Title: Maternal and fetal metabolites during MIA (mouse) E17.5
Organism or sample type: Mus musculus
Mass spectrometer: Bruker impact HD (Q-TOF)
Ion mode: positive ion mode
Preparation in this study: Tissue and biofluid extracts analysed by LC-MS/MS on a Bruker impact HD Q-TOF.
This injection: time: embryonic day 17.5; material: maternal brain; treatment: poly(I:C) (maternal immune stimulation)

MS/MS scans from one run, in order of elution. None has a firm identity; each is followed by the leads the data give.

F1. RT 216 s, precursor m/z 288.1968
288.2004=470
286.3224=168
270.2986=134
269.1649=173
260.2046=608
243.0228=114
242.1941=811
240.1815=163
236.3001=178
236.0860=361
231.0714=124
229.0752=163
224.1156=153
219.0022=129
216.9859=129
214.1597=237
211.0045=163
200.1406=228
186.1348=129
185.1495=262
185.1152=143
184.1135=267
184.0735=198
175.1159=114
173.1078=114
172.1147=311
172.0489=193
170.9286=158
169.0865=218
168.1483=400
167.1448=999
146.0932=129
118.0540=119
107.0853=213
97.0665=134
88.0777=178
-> Best ion formula, uncertain: C18H26NO2+. Some main peaks are unassigned, so the spectrum may be mixed.

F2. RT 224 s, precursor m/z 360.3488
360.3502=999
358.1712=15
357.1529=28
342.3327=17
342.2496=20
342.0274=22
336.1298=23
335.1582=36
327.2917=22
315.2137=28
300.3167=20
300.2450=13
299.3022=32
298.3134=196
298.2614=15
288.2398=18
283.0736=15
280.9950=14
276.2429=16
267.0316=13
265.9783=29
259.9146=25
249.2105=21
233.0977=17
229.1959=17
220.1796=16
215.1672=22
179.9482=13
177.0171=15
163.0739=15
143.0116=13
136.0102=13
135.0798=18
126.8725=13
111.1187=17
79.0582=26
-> Best ion formula, uncertain: C21H46NO3+.

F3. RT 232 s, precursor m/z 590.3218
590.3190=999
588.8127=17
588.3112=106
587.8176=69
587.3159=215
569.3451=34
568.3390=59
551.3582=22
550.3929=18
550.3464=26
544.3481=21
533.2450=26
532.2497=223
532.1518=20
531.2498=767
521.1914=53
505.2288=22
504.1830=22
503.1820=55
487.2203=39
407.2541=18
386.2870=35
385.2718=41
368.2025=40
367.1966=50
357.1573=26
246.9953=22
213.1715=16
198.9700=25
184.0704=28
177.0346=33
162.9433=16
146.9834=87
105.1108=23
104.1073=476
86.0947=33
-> Probably LPC 22:6, C30H50NO7P, as [M+Na]+.
Peaks: m/z 590.3190 C30H50NNaO7P+ precursor | m/z 531.2498 C27H41NaO7P+ (C3H9N lost) | m/z 487.2203 C25H37NaO6P+ (C5H13NO lost) | m/z 146.9834 C4H4O4P+ | m/z 104.1073 C5H14NO+

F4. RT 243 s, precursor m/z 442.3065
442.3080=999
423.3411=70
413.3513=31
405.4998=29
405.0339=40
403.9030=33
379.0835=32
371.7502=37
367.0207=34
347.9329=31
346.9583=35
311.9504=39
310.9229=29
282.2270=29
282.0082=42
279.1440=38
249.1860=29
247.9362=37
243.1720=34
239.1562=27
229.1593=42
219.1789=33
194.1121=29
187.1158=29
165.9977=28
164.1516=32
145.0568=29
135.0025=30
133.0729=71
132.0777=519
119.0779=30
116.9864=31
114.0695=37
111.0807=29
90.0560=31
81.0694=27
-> Best ion formula, uncertain: C26H40N3O3+.
Peaks: m/z 442.3080 C26H40N3O3+ precursor | m/z 249.1860 C16H25O2+ (C10H15N3O lost) | m/z 243.1720 C12H23N2O3+ (C14H17N lost) | m/z 229.1593 C16H21O+ | m/z 132.0777 C4H10N3O2+ | m/z 111.0807 C7H11O+ | m/z 90.0560 C3H8NO2+ | m/z 81.0694 C6H9+

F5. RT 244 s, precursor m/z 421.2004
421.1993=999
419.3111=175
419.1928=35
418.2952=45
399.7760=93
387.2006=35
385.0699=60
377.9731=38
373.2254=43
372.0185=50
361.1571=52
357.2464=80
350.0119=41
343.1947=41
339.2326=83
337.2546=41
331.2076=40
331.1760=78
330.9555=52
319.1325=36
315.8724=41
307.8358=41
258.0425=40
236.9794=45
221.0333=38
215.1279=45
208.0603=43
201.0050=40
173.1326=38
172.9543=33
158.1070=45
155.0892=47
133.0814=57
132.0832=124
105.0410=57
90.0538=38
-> Low-mass fragments fit 173.1326 C13H17+, 90.0538 C3H8NO2+.

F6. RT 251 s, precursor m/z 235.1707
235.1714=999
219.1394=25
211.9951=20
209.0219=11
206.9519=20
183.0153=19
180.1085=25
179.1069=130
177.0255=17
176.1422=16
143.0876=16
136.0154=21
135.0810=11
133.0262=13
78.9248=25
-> Neutral losses: C4H8 to 179.1069. Low-mass fragments fit 135.0810 C9H11O+. Ranked ion formulas (unconfirmed): C15H23O2+, score 0.21.

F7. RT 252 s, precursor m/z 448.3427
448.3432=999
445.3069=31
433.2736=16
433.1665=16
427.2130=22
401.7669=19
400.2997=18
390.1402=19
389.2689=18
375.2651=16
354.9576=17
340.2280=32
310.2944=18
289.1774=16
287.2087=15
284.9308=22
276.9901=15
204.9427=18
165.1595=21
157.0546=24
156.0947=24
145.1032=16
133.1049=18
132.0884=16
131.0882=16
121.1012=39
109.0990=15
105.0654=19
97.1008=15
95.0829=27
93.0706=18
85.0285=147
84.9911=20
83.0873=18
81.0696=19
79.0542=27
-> Composition C27H46NO4+; not identified further.

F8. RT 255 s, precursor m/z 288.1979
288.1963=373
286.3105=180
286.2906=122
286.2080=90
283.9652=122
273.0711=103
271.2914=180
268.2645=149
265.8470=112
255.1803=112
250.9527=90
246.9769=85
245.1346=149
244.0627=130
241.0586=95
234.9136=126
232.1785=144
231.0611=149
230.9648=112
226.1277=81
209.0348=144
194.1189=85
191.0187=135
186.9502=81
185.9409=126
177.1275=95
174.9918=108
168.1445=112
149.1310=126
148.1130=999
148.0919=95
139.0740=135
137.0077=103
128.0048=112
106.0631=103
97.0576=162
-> Best ion formula, uncertain: C18H26NO2+. This scan alone may not settle the call. Some main peaks are unassigned, so the spectrum may be mixed.

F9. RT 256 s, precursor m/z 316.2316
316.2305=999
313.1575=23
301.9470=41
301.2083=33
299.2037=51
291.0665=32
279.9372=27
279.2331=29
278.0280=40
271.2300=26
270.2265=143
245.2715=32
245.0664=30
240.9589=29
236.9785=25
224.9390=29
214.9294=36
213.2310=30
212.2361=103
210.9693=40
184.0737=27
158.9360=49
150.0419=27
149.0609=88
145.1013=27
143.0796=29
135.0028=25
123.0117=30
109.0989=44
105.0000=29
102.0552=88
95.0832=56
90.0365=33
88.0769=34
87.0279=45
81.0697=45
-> Neutral losses: NH3 to 299.2037, CH2O2 to 270.2265. Low-mass fragments fit 102.0552 C4H8NO2+, 88.0769 C4H10NO+, 81.0697 C6H9+. Ranked ion formulas (unconfirmed): C17H34NO2S+, score 0.22.

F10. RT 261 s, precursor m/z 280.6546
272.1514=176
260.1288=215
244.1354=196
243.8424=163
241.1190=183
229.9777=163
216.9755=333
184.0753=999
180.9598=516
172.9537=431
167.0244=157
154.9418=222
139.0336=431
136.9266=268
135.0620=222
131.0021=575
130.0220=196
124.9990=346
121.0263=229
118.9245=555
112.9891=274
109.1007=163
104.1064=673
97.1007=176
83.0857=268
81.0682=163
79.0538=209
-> Low-mass fragments fit 79.0538 C6H7+.

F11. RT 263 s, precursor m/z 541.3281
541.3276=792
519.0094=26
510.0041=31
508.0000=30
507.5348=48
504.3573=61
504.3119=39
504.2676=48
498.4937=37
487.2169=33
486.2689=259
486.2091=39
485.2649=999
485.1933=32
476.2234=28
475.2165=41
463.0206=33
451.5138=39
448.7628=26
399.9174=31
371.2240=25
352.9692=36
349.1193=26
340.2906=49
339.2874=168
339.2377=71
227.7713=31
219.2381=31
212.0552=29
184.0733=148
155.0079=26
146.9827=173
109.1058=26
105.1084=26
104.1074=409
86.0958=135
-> Neutral losses: C4H8 to 485.2649. Low-mass fragments fit 104.1074 C5H14NO+, 86.0958 C5H12N+.

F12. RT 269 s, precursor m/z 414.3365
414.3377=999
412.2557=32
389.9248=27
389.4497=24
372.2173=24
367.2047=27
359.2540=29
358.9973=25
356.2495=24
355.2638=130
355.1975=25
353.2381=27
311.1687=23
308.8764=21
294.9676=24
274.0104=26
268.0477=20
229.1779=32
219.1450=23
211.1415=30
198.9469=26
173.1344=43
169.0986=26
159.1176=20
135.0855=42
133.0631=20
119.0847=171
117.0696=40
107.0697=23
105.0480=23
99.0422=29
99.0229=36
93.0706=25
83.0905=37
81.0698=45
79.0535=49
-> Best ion formula, uncertain: C27H44NO2+.

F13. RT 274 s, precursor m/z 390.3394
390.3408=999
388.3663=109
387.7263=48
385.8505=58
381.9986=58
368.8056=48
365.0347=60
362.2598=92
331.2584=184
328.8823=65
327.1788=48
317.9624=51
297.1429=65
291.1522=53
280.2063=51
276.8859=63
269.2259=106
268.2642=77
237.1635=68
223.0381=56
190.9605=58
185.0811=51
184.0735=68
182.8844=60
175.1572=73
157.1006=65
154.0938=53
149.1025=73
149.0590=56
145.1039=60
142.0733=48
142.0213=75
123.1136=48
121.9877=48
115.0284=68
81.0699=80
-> Low-mass fragments fit 157.1006 C12H13+, 81.0699 C6H9+.

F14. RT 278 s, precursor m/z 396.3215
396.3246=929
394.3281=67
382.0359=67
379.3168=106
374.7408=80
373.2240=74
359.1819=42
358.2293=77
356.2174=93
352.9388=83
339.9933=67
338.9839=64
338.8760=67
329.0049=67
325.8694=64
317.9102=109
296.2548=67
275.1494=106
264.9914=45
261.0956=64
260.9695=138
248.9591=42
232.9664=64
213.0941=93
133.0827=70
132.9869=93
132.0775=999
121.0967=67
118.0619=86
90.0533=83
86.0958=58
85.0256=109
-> Low-mass fragments fit 121.0967 C4H13N2O2+, 86.0958 C5H12N+.

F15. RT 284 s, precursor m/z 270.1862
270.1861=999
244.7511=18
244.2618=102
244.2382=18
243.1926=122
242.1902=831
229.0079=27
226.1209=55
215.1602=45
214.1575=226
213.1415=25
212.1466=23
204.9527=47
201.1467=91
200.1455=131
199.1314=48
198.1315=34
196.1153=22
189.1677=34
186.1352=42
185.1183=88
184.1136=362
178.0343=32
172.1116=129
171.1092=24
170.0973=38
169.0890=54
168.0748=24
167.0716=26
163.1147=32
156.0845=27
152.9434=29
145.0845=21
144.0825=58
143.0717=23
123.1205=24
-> Likely formula C18H23NO ([M+H]+, ion C18H24NO+). This scan alone may not settle the call.
Peaks: m/z 270.1861 C18H24NO+ precursor | m/z 242.1902 C17H24N+ (CO lost) | m/z 214.1575 C15H20N+ (C3H4O lost) | m/z 172.1116 C12H14N+ (C6H10O lost) | m/z 170.0973 C12H12N+ (C6H12O lost)

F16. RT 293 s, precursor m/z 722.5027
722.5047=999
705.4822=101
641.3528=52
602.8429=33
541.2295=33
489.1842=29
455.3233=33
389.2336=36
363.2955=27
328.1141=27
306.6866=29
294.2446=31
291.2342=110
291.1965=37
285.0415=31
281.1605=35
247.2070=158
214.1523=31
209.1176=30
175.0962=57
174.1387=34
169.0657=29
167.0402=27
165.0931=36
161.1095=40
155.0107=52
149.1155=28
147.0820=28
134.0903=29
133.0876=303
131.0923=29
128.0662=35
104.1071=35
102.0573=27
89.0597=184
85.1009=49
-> Best ion formula, uncertain: C37H72NO12+.
Peaks: m/z 722.5047 C37H72NO12+ precursor | m/z 705.4822 C37H69O12+ (NH3 lost) | m/z 455.3233 C22H47O9+ | m/z 389.2336 C23H33O5+ | m/z 294.2446 C18H32NO2+ | m/z 291.1965 C18H27O3+ | m/z 281.1605 C12H25O7+ | m/z 247.2070 C17H27O+ | m/z 209.1176 C12H17O3+ | m/z 175.0962 C8H15O4+ | m/z 169.0657 C12H9O+ | m/z 89.0597 C4H9O2+ | m/z 85.1009 C6H13+
